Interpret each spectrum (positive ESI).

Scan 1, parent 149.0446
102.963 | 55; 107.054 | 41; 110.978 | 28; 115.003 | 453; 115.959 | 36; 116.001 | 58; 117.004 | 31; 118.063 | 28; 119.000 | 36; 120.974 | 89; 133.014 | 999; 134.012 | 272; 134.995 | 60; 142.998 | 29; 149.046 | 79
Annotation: Ion formula probably C5H9O5+. This ion alone may not settle the call. tR 3.2 min.
Assigned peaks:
  m/z 115.003 C4H3O4+
  m/z 133.014 C4H5O5+

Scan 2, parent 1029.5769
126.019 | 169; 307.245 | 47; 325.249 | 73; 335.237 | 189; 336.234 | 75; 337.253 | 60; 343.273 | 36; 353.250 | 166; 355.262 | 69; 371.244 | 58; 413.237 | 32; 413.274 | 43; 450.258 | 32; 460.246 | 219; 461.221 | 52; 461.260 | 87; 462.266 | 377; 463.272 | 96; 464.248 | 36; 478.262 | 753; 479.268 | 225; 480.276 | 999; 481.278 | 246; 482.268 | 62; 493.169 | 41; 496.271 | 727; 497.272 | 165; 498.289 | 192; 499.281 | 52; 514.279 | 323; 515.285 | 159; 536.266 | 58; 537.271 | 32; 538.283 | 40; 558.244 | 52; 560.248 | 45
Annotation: Ion formula probably C52H87N2O14S2+. What was isolated is the M+2 isotope of that ion. tR 4.0 min.

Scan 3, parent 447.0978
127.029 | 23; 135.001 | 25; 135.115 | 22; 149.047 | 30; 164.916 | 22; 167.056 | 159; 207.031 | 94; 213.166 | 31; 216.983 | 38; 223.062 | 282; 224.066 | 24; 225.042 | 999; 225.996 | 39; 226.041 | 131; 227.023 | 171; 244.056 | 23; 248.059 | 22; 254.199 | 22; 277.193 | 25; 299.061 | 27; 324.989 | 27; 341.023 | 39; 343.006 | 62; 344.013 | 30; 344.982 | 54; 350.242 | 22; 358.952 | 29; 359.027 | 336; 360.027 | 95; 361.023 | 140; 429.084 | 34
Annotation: Likely siloxane background ion. tR 6.2 min.

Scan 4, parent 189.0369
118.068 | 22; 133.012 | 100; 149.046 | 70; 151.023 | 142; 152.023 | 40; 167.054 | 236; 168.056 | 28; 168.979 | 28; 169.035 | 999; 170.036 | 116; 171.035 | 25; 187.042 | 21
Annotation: Ion formula probably C5H10NaO6+. This ion alone may not settle the call. Much of the strong signal is not assigned to this ion. tR 3.1 min.

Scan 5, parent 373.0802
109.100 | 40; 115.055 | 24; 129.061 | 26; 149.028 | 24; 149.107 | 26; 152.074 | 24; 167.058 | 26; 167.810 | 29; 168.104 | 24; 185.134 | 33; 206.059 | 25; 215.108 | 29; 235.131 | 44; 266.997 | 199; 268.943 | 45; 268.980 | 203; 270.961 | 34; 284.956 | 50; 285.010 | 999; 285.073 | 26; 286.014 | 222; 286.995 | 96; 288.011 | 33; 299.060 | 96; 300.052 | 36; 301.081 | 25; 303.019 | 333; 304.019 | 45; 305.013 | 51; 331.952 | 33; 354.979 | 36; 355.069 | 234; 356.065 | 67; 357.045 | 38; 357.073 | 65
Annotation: Likely siloxane background ion. tR 5.5 min.

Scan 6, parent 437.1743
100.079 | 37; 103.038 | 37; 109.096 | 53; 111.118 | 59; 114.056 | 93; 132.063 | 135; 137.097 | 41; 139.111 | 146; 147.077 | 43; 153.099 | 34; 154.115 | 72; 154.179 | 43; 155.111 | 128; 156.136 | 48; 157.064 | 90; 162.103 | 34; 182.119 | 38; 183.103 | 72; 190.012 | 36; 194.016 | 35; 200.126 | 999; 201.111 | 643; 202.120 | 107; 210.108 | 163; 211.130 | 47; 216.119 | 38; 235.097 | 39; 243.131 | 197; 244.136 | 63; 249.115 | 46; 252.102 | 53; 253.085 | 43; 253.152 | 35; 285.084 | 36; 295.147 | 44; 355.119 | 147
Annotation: Fragments with one fitting formula: 114.056 C5H8NO2+, 111.118 C8H15+. tR 2.8 min.

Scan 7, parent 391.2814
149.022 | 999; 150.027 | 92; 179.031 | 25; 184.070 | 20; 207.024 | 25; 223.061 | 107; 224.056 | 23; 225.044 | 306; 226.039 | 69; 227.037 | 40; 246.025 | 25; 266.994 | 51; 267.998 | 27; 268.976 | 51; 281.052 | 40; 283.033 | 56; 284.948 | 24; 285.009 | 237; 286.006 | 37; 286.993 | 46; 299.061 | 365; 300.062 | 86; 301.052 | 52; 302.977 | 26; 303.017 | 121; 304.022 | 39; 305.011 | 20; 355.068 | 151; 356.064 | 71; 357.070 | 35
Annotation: Ion formula probably C24H39O4+. A better scan would help confirm this. Much of the strong signal is not assigned to this ion. tR 5.5 min.

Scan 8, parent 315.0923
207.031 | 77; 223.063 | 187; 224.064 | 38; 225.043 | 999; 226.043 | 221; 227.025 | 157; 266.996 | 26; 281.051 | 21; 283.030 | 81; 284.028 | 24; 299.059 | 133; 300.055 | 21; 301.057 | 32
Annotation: Likely siloxane background ion. tR 5.7 min.

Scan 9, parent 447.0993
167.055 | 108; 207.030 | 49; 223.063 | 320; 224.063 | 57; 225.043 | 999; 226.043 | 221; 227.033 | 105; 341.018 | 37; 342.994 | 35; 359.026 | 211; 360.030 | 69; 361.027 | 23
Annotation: Likely siloxane background ion. tR 6.1 min.

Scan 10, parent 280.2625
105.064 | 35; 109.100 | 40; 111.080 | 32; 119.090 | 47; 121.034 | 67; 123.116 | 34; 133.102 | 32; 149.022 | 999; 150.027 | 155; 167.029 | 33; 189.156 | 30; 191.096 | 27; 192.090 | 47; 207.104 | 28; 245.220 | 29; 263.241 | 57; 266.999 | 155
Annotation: Ion formula probably C18H34NO+. This spectrum alone may not be enough to confirm it. Much of the strong signal is not assigned to this ion. tR 6.3 min.

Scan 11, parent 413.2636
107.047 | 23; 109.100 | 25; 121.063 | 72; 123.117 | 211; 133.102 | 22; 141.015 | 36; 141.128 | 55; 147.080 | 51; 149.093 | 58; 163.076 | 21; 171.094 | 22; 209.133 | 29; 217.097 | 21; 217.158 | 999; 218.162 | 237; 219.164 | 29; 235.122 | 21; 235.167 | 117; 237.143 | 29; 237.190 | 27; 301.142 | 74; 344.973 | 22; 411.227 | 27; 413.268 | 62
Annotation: Formula candidates: C21H37N2O6+, score 0.17. Fragments with one fitting formula: 123.117 C9H15+. tR 4.2 min.

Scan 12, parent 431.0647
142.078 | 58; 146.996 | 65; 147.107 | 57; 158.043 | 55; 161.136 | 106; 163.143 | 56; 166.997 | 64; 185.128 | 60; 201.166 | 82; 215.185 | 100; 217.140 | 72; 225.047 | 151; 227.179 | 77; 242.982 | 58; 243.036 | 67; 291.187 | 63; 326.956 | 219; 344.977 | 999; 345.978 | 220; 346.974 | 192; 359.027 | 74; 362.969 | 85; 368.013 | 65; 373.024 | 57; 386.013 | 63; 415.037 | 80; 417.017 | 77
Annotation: Likely inorganic or metal-containing ion. A better scan would help confirm this. tR 5.3 min.

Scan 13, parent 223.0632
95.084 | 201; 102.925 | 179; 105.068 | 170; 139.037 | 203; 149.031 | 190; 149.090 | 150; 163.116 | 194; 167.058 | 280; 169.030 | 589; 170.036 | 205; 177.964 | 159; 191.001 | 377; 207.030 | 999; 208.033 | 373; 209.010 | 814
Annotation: Likely metal adduct ion. tR 3.2 min.

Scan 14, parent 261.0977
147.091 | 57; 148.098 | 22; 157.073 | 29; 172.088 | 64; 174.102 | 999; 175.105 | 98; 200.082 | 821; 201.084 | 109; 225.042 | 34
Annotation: C12H13N4O3+; most likely C12H12N4O3 as [M+H]+. No structure assigned. tR 3.7 min.
Assigned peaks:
  m/z 147.091 C9H11N2+
  m/z 172.088 C10H10N3+
  m/z 174.102 C10H12N3+
  m/z 200.082 C11H10N3O+

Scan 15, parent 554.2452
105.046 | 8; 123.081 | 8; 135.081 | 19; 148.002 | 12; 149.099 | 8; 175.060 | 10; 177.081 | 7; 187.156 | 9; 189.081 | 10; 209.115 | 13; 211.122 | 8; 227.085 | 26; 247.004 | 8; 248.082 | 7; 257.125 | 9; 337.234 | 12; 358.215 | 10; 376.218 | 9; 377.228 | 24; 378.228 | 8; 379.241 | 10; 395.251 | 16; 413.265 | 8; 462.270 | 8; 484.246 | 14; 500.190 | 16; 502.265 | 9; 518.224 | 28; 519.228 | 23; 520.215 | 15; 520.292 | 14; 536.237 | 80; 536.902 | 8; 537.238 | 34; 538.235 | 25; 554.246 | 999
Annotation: Formula candidates: C27H37N3NaO8+, score 0.10. Mass differences fit H2O to 536.237, 2 H2O to 518.224. tR 4.3 min.

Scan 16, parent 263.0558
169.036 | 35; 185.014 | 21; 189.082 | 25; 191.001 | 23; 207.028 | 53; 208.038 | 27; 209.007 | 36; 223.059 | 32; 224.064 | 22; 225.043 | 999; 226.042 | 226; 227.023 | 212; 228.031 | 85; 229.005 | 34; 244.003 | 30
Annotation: Likely siloxane background ion. tR 4.7 min.

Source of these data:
Source given for the study: animalia
Instrument: maXis
Preparation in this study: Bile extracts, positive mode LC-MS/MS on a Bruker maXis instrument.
Material: bile
Method: positive mode LC-MS/MS, maXis
Dataset: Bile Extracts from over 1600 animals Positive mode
Tags: Bile Acids, Animals, Bile Salts
MassIVE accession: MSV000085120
